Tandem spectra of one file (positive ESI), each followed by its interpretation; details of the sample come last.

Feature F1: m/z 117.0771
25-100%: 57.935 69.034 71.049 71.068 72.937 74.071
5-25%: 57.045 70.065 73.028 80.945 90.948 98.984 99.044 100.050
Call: Losses from the precursor: NH3 to 100.050, HNCO to 74.071. By mass alone: 100.050 C3H6N3O+, 74.071 C2H8N3+, 73.028 C3H5O2+, 71.049 C4H7O+, 70.065 C4H8N+, 57.045 C2H5N2+. Often a marker: 70.065 (proline immonium); isomers are possible. RT 2.2 min.

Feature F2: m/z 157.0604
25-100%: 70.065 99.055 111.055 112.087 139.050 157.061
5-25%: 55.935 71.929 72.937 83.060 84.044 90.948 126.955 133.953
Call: Likely formula C6H8N2O3 ([M+H]+, ion C6H9N2O3+). RT 3.2 min.
Peak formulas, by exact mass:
157.061 precursor
139.050 C6H7N2O2+
111.055 C5H7N2O+
99.055 C4H7N2O+
84.044 C4H6NO+
83.060 C4H7N2+
70.065 C4H8N+

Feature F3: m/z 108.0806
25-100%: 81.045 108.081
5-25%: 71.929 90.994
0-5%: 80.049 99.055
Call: Ion formula C7H10N+; adduct and structure open. Another ion of the same compound would help confirm this. RT 2.7 min.

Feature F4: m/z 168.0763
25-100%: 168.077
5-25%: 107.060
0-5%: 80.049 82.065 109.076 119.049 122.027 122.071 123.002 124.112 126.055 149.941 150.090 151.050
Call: Likely formula C7H9N3O2 ([M+H]+, ion C7H10N3O2+). RT 2.4 min.
Peak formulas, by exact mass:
168.077 precursor
151.050 C7H7N2O2+
126.055 C6H8NO2+
122.071 C6H8N3+
109.076 C6H9N2+
107.060 C6H7N2+
82.065 C5H8N+
80.049 C5H6N+

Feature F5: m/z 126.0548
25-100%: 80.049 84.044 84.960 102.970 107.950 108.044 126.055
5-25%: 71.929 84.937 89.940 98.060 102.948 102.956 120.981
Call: Ion formula C6H8NO2+; adduct and structure open. RT 0.2 min.

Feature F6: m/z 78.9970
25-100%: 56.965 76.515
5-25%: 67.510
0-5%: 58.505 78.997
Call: Reads as inorganic or metal-containing ion. RT 1.3 min.

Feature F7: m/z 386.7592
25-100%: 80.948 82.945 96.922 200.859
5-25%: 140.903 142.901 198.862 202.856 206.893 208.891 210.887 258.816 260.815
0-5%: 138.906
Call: Reads as inorganic or metal-containing ion. RT 1.5 min.

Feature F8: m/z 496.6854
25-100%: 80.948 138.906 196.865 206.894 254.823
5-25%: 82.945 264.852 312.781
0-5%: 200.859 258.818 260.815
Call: Reads as inorganic or metal-containing ion. RT 1.5 min.

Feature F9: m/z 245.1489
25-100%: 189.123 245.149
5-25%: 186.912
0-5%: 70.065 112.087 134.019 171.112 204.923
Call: Likely formula C11H20N2O4 ([M+H]+, ion C11H21N2O4+). RT 1.5 min.
Peak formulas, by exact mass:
245.149 precursor
189.123 C8H17N2O3+
171.112 C8H15N2O2+
Candidates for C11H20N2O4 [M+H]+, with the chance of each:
CC(C)(C)OC(=O)N1CCCC(N)(C(=O)O)C1, p=6%
2-acetamido-6-(propanoylamino)hexanoic acid, CCC(=O)NCCCCC(NC(C)=O)C(=O)O (in silico), p=4%
5-amino-2-[di(propanoyl)amino]pentanoic acid, CCC(=O)N(C(=O)CC)C(CCCN)C(=O)O, p=3%
not listed, p=87%

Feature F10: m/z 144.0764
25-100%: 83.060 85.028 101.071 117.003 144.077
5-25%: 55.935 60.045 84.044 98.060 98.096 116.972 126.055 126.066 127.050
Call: Likely formula C5H9N3O2 ([M+H]+, ion C5H10N3O2+). RT 1.8 min.
Peak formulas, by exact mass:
144.077 precursor
127.050 C5H7N2O2+
126.066 C5H8N3O+
101.071 C4H9N2O+
85.028 C4H5O2+
84.044 C4H6NO+
83.060 C4H7N2+
60.045 C2H6NO+

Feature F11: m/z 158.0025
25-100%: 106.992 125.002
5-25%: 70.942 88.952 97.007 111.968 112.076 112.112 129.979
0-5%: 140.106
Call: Unassigned. RT 0.1 min.

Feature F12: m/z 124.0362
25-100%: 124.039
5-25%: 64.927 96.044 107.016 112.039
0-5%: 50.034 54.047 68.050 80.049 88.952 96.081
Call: By mass alone: 68.050 C4H6N+. RT 3.6 min.

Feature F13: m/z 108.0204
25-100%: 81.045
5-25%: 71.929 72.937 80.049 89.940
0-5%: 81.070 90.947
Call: Best ion formula, uncertain: C3H7ClNO+. Another ion of the same compound would help confirm this. Much of the strong signal is not assigned to this ion. RT 3.6 min.

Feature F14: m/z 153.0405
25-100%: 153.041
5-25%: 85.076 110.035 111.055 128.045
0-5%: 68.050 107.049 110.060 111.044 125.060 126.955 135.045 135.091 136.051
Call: Likely formula C5H4N4O2 ([M+H]+, ion C5H5N4O2+). RT 4.1 min.

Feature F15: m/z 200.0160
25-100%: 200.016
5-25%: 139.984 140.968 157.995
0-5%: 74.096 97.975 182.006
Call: Losses from the precursor: H2O to 182.006. RT 3.3 min.

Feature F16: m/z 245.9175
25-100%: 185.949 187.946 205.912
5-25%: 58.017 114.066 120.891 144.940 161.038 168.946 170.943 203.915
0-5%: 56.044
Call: Reads as inorganic or metal-containing ion. RT 2.2 min.

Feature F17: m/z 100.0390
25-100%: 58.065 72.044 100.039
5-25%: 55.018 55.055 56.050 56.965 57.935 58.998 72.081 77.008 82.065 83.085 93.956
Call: Ion formula C4H6NO2+; adduct and structure open. RT 3.9 min.

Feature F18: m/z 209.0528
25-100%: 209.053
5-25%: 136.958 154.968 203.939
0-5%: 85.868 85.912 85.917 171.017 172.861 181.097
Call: Ion formula C7H10N2NaO4+; adduct and structure open. Another ion of the same compound would help confirm this. RT 3.0 min.

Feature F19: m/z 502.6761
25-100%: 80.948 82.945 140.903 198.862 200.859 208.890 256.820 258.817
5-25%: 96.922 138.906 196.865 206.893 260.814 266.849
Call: Reads as inorganic or metal-containing ion. RT 1.5 min.

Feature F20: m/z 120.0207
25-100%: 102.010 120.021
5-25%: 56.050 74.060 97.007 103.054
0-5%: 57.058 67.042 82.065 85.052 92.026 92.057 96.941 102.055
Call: Best ion formula, uncertain: C5H7KN+. Another ion of the same compound would help confirm this. RT 3.6 min.

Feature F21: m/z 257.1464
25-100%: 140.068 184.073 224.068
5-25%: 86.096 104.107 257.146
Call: By mass alone: 104.107 C5H14NO+, 86.096 C5H12N+. Often a marker: 104.107 (choline); isomers are possible. RT 1.6 min.

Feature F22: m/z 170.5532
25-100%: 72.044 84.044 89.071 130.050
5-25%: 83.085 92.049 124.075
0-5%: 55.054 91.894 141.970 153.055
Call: Unknown. RT 3.3 min.

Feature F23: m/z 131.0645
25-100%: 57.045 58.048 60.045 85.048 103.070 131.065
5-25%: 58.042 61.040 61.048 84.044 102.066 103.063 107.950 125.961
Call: Ion formula C4H8N3O2+; adduct and structure open. The selected precursor is its M+1 isotope peak. RT 1.7 min.

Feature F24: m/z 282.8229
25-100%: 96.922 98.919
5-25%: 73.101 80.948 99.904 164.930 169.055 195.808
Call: Reads as inorganic or metal-containing ion. RT 1.5 min.

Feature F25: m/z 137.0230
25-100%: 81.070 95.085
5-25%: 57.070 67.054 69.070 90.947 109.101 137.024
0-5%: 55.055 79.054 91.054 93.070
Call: Best ion formula, uncertain: C7H5O3+. May be an in-source fragment. Much of the strong signal is not assigned to this ion. RT 3.6 min.

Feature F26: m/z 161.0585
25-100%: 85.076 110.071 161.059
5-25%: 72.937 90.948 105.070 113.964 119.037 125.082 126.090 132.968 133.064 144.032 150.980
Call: Likely formula C5H9ClN4 ([M+H]+, ion C5H10ClN4+). RT 3.1 min.
Peak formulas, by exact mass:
161.059 precursor
144.032 C5H7ClN3+
125.082 C5H9N4+
119.037 C4H8ClN2+
110.071 C5H8N3+
85.076 C4H9N2+

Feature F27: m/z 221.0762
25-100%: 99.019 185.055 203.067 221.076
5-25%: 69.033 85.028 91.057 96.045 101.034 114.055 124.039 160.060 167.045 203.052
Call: Best ion formula, uncertain: C7H13N2O6+. RT 1.8 min.
Peak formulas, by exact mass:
221.076 precursor
185.055 C7H9N2O4+
167.045 C7H7N2O3+
160.060 C6H10NO4+
124.039 C6H6NO2+
114.055 C5H8NO2+
101.034 C3H5N2O2+
99.019 C3H3N2O2+
96.045 C5H6NO+
85.028 C4H5O2+
69.033 C4H5O+
Candidates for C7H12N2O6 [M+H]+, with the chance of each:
O=C1NC(=O)C(C(O)C(O)C(O)CO)N1, p=16%
O=c1[nH]cc(C(O)C(O)C(O)CO)n1O, p=3%
not listed, p=81%

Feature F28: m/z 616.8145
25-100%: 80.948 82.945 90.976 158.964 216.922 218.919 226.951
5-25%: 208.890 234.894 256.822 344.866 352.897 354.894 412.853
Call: Reads as inorganic or metal-containing ion. RT 1.4 min.

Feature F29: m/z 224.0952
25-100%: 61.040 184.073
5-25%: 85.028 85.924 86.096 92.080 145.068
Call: By mass alone: 86.096 C5H12N+. RT 1.6 min.

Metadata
Organism: Homo sapiens
Material: serum (reference material SRM 909c)
Method: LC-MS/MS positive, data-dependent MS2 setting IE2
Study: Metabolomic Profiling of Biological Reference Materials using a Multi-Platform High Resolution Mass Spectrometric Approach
